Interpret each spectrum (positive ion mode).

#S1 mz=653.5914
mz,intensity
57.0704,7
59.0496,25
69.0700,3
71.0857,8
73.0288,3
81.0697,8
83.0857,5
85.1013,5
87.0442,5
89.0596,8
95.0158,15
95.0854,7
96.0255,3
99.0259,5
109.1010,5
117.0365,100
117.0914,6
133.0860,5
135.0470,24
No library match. Formula candidates: C41H81O3S+, score 0.14. Low-mass fragments fit 117.0914 C6H13O2+, 95.0854 C7H11+, 89.0596 C4H9O2+, 87.0442 C4H7O2+, 83.0857 C6H11+, 81.0697 C6H9+, 71.0857 C5H11+, 59.0496 C3H7O+, 57.0704 C4H9+. RT 510 s.

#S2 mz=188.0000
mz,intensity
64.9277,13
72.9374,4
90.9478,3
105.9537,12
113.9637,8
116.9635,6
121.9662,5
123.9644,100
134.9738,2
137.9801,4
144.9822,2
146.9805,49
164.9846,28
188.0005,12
Reads as inorganic or metal-containing ion. Confidence 0.80. RT 510 s.

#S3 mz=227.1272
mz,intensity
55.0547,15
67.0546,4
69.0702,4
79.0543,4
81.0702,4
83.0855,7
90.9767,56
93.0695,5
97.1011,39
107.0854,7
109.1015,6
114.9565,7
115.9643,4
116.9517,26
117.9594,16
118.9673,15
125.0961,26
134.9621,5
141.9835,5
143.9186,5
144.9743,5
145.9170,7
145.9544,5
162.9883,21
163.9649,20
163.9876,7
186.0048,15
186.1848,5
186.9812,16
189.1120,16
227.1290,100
Best ion formula, uncertain: C12H19O4+. This spectrum alone may not be enough to confirm it. RT 511 s.

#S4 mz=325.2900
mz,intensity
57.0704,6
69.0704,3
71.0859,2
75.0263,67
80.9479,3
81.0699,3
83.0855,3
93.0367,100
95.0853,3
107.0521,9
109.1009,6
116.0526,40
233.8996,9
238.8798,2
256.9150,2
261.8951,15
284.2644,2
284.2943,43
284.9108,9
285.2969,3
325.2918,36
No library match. Formula: undetermined. Low-mass fragments fit 109.1009 C8H13+, 57.0704 C4H9+. RT 511 s.

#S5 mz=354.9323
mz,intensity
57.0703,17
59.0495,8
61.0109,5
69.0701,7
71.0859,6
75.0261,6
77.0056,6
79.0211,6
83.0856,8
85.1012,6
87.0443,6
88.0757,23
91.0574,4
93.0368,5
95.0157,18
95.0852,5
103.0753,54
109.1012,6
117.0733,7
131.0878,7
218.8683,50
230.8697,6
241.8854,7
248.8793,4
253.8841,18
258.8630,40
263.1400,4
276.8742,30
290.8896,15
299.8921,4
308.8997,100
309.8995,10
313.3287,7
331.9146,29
Reads as inorganic or metal-containing ion. Confidence 0.80. RT 512 s.

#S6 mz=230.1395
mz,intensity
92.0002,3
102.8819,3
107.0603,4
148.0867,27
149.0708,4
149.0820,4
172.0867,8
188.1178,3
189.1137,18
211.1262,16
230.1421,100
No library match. Formula: undetermined. Low-mass fragments fit 172.0867 C10H10N3+, 149.0820 C7H9N4+, 148.0867 C8H10N3+, 107.0603 C6H7N2+. RT 513 s.

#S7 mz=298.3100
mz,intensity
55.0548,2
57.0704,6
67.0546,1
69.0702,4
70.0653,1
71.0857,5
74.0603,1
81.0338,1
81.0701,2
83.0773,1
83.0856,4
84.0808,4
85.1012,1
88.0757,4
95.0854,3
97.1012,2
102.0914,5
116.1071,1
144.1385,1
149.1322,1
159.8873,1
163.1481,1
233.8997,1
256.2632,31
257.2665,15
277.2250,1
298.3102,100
Likely formula C19H39NO ([M+H]+, ion C19H40NO+). Confidence 0.86. RT 514 s.
Assigned peaks: 55.0548 C4H7+ | 57.0704 C4H9+ | 69.0702 C5H9+ | 70.0653 C4H8N+ | 71.0857 C5H11+ | 81.0701 C6H9+ | 83.0856 C6H11+ | 84.0808 C5H10N+ | 88.0757 C4H10NO+ | 95.0854 C7H11+ | 97.1012 C7H13+ | 102.0914 C5H12NO+ | 116.1071 C6H14NO+ | 256.2632 C16H34NO+ | 298.3102 precursor

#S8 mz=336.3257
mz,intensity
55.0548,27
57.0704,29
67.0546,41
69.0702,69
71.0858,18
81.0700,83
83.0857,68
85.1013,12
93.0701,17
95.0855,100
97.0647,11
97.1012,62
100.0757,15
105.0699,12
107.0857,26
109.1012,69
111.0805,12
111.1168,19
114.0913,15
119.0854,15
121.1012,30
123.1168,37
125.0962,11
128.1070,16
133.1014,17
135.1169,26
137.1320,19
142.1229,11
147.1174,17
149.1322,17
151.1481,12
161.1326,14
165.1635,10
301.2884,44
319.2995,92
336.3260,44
A weak lead: FA 22:2 amide, C22H41NO, [M+H]+. Confidence 0.92. RT 514 s.
Assigned peaks: 55.0548 C4H7+ | 57.0704 C4H9+ | 67.0546 C5H7+ | 69.0702 C5H9+ | 71.0858 C5H11+ | 81.0700 C6H9+ | 83.0857 C6H11+ | 85.1013 C6H13+ | 93.0701 C7H9+ | 95.0855 C7H11+ | 97.0647 C6H9O+ | 97.1012 C7H13+ | 100.0757 C5H10NO+ | 105.0699 C8H9+ | 107.0857 C8H11+ | 109.1012 C8H13+ | 111.0805 C7H11O+ | 111.1168 C8H15+ | 114.0913 C6H12NO+ | 119.0854 C9H11+ | 121.1012 C9H13+ | 123.1168 C9H15+ | 125.0962 C8H13O+ | 128.1070 C7H14NO+ | 133.1014 C10H13+ | 135.1169 C10H15+ | 137.1320 C10H17+ | 142.1229 C8H16NO+ | 147.1174 C11H15+ | 149.1322 C11H17+ | 151.1481 C11H19+ | 161.1326 C12H17+ | 165.1635 C12H21+ | 301.2884 C22H37+ | 319.2995 C22H39O+ | 336.3260 precursor

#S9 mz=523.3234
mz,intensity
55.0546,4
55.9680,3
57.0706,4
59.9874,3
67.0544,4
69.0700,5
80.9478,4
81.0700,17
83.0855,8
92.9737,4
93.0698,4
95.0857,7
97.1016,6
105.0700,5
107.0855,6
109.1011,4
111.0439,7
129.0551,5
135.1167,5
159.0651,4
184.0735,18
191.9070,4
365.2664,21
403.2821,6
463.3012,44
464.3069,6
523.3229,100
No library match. Formula: undetermined. Low-mass fragments fit 159.0651 C7H11O4+, 135.1167 C10H15+, 129.0551 C6H9O3+, 111.0439 C6H7O2+, 109.1011 C8H13+, 107.0855 C8H11+, 105.0700 C8H9+, 97.1016 C7H13+, 95.0857 C7H11+, 93.0698 C7H9+, 83.0855 C6H11+, 81.0700 C6H9+, 69.0700 C5H9+, 67.0544 C5H7+, 55.0546 C4H7+. RT 515 s.

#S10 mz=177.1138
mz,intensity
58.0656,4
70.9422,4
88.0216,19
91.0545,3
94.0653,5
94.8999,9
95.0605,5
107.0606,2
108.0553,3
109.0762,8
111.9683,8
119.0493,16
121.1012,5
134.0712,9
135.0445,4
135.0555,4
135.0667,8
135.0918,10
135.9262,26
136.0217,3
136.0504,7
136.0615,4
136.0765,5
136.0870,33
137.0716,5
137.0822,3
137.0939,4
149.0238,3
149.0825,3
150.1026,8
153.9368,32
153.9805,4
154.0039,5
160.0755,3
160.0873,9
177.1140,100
Best ion formula, uncertain: C9H13N4+. A better scan would help confirm this. RT 516 s.

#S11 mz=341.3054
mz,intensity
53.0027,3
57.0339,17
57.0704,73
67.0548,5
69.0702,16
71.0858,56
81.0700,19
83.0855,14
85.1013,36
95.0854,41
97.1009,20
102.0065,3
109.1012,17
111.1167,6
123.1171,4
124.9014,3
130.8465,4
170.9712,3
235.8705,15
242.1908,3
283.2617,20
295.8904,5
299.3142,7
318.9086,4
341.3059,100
A weak lead: MG 18:0, C21H42O4, [M+H-H2O]+. Confidence 0.57. RT 517 s.
Assigned peaks: 57.0339 C3H5O+ | 57.0704 C4H9+ | 67.0548 C5H7+ | 69.0702 C5H9+ | 71.0858 C5H11+ | 81.0700 C6H9+ | 83.0855 C6H11+ | 85.1013 C6H13+ | 95.0854 C7H11+ | 97.1009 C7H13+ | 109.1012 C8H13+ | 111.1167 C8H15+ | 123.1171 C9H15+ | 341.3059 precursor

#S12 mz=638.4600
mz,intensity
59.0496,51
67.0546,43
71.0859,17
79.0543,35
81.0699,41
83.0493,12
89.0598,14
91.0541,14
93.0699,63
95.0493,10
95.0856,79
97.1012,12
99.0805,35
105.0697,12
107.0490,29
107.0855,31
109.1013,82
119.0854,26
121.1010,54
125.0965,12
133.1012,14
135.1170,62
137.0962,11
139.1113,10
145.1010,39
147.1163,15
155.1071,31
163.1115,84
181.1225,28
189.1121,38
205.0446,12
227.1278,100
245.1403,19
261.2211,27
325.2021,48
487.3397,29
Best ion formula, uncertain: C36H64NO8+. RT 517 s.
Assigned peaks: 59.0496 C3H7O+ | 67.0546 C5H7+ | 71.0859 C5H11+ | 79.0543 C6H7+ | 81.0699 C6H9+ | 83.0493 C5H7O+ | 91.0541 C7H7+ | 93.0699 C7H9+ | 95.0493 C6H7O+ | 95.0856 C7H11+ | 97.1012 C7H13+ | 99.0805 C6H11O+ | 105.0697 C8H9+ | 107.0490 C7H7O+ | 107.0855 C8H11+ | 109.1013 C8H13+ | 119.0854 C9H11+ | 121.1010 C9H13+ | 125.0965 C8H13O+ | 133.1012 C10H13+ | 135.1170 C10H15+ | 137.0962 C9H13O+ | 139.1113 C9H15O+ | 145.1010 C11H13+ | 147.1163 C11H15+ | 155.1071 C9H15O2+ | 163.1115 C11H15O+ | 181.1225 C11H17O2+ | 189.1121 C9H17O4+ | 227.1278 C12H19O4+ | 245.1403 C15H19NO2+• | 261.2211 C18H29O+ | 325.2021 C18H29O5+

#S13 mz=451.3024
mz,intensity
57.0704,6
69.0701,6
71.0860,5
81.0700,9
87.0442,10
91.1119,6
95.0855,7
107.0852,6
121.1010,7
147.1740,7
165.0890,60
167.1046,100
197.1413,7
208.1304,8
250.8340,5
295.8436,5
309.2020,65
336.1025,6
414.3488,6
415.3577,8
Best ion formula, uncertain: C24H44NaO6+. Confidence 0.71. RT 517 s.
Assigned peaks: 57.0704 C4H9+ | 69.0701 C5H9+ | 71.0860 C5H11+ | 81.0700 C6H9+ | 87.0442 C4H7O2+ | 95.0855 C7H11+ | 107.0852 C8H11+ | 121.1010 C9H13+ | 165.0890 C8H14NaO2+ | 167.1046 C8H16NaO2+

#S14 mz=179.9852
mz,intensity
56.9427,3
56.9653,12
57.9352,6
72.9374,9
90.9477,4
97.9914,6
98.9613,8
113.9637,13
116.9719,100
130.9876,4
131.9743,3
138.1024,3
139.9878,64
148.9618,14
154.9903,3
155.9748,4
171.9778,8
Likely iron adduct ion: FeC5H6N3O+. Confidence 0.97. RT 517 s.

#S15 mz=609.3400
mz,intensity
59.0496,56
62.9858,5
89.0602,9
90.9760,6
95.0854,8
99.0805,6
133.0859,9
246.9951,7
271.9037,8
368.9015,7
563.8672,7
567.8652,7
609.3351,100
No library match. Formula: undetermined. Low-mass fragments fit 133.0859 C6H13O3+, 99.0805 C6H11O+, 95.0854 C7H11+, 89.0602 C4H9O2+, 59.0496 C3H7O+. Commonly read as 133.0859 (polyethylene glycol unit), 89.0602 (polyethylene glycol unit), though other structures fit. RT 518 s.

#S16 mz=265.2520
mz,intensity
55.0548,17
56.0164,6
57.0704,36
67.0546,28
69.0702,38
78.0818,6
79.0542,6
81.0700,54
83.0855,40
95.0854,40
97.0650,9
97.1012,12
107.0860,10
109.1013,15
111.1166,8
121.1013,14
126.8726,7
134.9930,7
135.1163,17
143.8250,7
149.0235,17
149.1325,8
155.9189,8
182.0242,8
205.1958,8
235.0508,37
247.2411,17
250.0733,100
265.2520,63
Ion formula C18H33O+; adduct and structure open. Class: Fatty Acyls. Confidence 1.00. RT 518 s.
Assigned peaks: 55.0548 C4H7+ | 57.0704 C4H9+ | 67.0546 C5H7+ | 69.0702 C5H9+ | 79.0542 C6H7+ | 81.0700 C6H9+ | 83.0855 C6H11+ | 95.0854 C7H11+ | 97.0650 C6H9O+ | 97.1012 C7H13+ | 107.0860 C8H11+ | 109.1013 C8H13+ | 111.1166 C8H15+ | 121.1013 C9H13+ | 135.1163 C10H15+ | 149.1325 C11H17+ | 205.1958 C15H25+ | 265.2520 precursor

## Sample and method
Source: Mus musculus
MS platform: Q Exactive
Method: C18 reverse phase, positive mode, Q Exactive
Treatment: sleep deprivation
Extract: methanol-water (4:1)
Material: serum
Strain: C57BL/6N
Project: ONR Primary - plasma
MassIVE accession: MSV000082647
